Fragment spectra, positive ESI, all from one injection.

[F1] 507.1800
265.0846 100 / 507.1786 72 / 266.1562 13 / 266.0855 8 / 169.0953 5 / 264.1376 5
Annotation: Best ion formula, uncertain: C30H28NaO6+. (p = 0.86). Retention 464 s.

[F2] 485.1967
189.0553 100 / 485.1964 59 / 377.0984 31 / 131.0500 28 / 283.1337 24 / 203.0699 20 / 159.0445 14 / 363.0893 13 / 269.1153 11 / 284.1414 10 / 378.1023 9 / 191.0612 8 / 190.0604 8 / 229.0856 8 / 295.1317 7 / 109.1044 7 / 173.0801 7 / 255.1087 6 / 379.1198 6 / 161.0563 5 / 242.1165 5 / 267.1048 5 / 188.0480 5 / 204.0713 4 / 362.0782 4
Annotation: Best ion formula, uncertain: C30H29O6+. (p = 0.51). Retention 465 s.

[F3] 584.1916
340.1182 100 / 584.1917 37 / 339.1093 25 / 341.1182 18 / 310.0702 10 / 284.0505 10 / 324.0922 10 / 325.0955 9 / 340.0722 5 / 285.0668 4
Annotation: Main product ions: 341.1182 C23H17O3+, 340.1182 C19H18NO5+, 310.0702 C17H12NO5+. [M+H]+ of C33H29NO9; a weak lead is Cn1c2c(OC3c4c(ccc5ccc(=O)oc45)OC(C)(C)C3O)c(O)ccc2c(=O)c2c(O)cc3c(c21)C=CC(C)(C)O3 or something close to it. Class: Quinolines and derivatives. (p = 0.51). Retention 466 s.
Candidates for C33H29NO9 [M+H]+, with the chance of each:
  0.41 Cn1c2c(OC3c4c(ccc5ccc(=O)oc45)OC(C)(C)C3O)c(O)ccc2c(=O)c2c(O)cc3c(c21)C=CC(C)(C)O3
  0.59 other

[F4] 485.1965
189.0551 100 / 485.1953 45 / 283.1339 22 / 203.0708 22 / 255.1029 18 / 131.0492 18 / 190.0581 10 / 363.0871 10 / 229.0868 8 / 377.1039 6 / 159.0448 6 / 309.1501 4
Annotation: C30H29O6+; most likely C30H28O6 as [M+H]+. No structure assigned. (p = 0.89). Retention 467 s.

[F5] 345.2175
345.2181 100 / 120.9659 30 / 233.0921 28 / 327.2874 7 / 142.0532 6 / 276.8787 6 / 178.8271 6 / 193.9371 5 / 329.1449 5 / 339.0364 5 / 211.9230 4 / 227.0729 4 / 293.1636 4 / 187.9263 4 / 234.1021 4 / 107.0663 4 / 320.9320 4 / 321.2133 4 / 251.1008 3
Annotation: Best ion formula, uncertain: C16H35NaO4P+. Retention 467 s.

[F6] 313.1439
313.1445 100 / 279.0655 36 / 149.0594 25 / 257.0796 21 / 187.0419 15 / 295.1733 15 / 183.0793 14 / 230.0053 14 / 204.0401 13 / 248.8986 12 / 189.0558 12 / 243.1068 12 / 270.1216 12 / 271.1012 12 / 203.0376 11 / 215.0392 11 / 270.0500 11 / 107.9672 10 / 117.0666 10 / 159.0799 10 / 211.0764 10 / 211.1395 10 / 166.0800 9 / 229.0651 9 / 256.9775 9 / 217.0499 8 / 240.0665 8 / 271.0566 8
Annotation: C19H21O4+; most likely C19H20O4 as [M+H]+. No structure assigned. Retention 467 s.

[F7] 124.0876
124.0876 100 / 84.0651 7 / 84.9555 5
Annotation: Best ion formula, uncertain: C6H10N3+. This scan alone may not settle the call. Retention 471 s.

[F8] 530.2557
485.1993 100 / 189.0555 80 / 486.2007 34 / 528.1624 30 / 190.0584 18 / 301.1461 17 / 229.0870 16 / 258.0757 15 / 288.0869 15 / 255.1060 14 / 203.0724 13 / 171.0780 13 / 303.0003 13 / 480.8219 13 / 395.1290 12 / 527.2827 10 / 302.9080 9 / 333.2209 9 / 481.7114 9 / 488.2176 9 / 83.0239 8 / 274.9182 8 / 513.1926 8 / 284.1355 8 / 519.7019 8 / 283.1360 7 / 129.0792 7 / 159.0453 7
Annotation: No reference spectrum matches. No confident formula. Mass differences fit C2H7N to 485.1993. Low-mass fragments fit 83.0239 C3H3N2O+. Retention 471 s.

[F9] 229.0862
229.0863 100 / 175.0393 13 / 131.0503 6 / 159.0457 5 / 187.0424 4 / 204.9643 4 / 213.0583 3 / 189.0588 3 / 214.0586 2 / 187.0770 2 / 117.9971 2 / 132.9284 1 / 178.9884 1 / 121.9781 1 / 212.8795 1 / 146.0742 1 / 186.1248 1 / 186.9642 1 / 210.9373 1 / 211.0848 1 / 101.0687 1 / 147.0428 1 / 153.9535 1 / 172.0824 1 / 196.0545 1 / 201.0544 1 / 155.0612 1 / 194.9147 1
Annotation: Composition C14H13O3+; not identified further. This scan alone may not settle the call. Retention 473 s.

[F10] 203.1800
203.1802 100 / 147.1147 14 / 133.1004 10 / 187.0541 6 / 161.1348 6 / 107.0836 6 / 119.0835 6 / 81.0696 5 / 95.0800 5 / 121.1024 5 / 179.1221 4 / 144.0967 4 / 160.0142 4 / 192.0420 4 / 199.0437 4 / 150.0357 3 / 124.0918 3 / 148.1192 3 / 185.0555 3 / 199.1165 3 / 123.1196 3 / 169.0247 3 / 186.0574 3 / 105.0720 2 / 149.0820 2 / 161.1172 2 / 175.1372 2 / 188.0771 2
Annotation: Fragment formulas: 133.1004 C10H13+, 121.1024 C9H13+, 81.0696 C6H9+. Composition C15H23+; not identified further. Retention 476 s.

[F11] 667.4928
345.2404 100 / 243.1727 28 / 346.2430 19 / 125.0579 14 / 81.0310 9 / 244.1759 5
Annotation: Assigned ions: 125.0579 C5H10NaO2+, 81.0310 C3H6NaO+. Best ion formula, uncertain: C40H68NaO6+. (p = 0.57). Retention 477 s.

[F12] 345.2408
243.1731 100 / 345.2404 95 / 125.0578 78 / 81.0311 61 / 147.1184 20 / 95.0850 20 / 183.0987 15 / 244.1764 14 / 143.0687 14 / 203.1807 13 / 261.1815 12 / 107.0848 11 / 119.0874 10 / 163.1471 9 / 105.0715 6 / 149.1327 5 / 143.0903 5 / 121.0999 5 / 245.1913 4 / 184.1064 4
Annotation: Fragment formulas: 183.0987 C8H16NaO3+, 125.0578 C5H10NaO2+, 95.0850 C7H11+, 81.0311 C3H6NaO+. C20H34NaO3+; most likely C20H34O3 as [M+Na]+. No structure assigned. (p = 0.84). Retention 478 s.
Candidates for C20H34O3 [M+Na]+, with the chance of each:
  0.11 CC(C)CC(=O)OC1CC2(C)OC(C)(C)C1CC1C(C)CCC12
  0.05 CC1=CCC2(C)CCC(O)(C(C)C)C2C(OC(=O)CC(C)C)C1
  0.04 CCC(C)C(=O)OC(C)(C)C12CC3CC(C1)C(C(C)(C)O)(C3)C2
  0.80 other

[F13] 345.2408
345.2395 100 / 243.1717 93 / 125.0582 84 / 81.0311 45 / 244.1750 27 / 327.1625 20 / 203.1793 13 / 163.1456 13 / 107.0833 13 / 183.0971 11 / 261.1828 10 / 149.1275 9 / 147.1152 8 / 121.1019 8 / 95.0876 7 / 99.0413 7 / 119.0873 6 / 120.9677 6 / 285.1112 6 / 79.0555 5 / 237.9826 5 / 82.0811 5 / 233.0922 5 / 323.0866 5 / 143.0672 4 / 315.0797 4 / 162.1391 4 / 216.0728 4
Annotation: C20H34NaO3+; most likely C20H34O3 as [M+Na]+. No structure assigned. (p = 0.82). Retention 479 s.
Candidates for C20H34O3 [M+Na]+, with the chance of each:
  0.11 CC(C)CC(=O)OC1CC2(C)OC(C)(C)C1CC1C(C)CCC12
  0.05 CC1=CCC2(C)CCC(O)(C(C)C)C2C(OC(=O)CC(C)C)C1
  0.04 CCC(C)C(=O)OC(C)(C)C12CC3CC(C1)C(C(C)(C)O)(C3)C2
  0.80 other

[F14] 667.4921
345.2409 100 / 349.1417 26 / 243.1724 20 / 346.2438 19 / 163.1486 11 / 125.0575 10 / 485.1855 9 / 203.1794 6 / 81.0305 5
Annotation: Best ion formula, uncertain: C40H68NaO6+. (p = 0.57). Retention 479 s.

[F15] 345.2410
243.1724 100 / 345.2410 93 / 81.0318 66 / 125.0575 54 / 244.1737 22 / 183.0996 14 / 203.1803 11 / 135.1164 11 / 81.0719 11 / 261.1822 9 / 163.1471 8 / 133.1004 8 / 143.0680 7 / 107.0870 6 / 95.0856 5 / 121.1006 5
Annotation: C20H34NaO3+; most likely C20H34O3 as [M+Na]+. No structure assigned. (p = 0.84). Retention 481 s.
Candidates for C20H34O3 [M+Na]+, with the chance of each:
  0.11 CC(C)CC(=O)OC1CC2(C)OC(C)(C)C1CC1C(C)CCC12
  0.05 CC1=CCC2(C)CCC(O)(C(C)C)C2C(OC(=O)CC(C)C)C1
  0.04 CCC(C)C(=O)OC(C)(C)C12CC3CC(C1)C(C(C)(C)O)(C3)C2
  0.80 other

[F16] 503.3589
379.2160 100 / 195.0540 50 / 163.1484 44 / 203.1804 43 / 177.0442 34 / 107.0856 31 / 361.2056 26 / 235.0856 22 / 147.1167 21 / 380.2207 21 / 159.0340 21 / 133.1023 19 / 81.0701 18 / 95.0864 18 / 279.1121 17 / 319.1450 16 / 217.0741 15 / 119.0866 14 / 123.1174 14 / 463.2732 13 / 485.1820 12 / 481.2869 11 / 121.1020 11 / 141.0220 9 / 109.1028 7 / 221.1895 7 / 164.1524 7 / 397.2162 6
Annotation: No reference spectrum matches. No confident formula. Low-mass fragments fit 163.1484 C12H19+, 147.1167 C11H15+, 107.0856 C8H11+, 95.0864 C7H11+, 81.0701 C6H9+. Retention 481 s.

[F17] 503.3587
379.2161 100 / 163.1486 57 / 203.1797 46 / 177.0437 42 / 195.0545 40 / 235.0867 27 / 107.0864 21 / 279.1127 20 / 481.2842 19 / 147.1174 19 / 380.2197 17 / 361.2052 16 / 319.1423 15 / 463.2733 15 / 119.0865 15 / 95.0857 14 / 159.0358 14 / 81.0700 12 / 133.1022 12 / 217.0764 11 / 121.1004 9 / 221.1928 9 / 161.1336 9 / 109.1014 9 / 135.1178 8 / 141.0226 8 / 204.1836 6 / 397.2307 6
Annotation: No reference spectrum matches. No confident formula. Low-mass fragments fit 163.1486 C12H19+, 147.1174 C11H15+, 119.0865 C9H11+, 107.0864 C8H11+, 95.0857 C7H11+. Retention 482 s.

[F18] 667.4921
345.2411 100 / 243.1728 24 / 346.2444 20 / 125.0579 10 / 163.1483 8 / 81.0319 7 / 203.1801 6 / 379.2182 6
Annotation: Fragment formulas: 203.1801 C15H23+, 163.1483 C12H19+, 125.0579 C5H10NaO2+. Best ion formula, uncertain: C40H68NaO6+. (p = 0.57). Retention 483 s.

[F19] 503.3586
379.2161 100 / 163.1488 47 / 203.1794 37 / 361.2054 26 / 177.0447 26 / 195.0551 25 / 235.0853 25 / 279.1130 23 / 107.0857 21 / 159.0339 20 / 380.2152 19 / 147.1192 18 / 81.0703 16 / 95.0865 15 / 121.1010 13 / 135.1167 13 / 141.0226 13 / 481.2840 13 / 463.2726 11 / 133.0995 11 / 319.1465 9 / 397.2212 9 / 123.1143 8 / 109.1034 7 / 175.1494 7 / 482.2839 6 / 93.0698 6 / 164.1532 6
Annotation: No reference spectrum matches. No confident formula. Low-mass fragments fit 163.1488 C12H19+, 121.1010 C9H13+, 107.0857 C8H11+, 95.0865 C7H11+, 81.0703 C6H9+. Retention 483 s.

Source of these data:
Source: Citrus sinensis
Instrument: maXis 4G
Preparation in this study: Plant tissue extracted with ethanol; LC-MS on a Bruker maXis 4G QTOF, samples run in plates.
Hlb disease rating: 4
Material: Roots
Health: Sick
Genotype: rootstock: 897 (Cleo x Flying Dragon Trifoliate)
Strain: Ruby Red
Study: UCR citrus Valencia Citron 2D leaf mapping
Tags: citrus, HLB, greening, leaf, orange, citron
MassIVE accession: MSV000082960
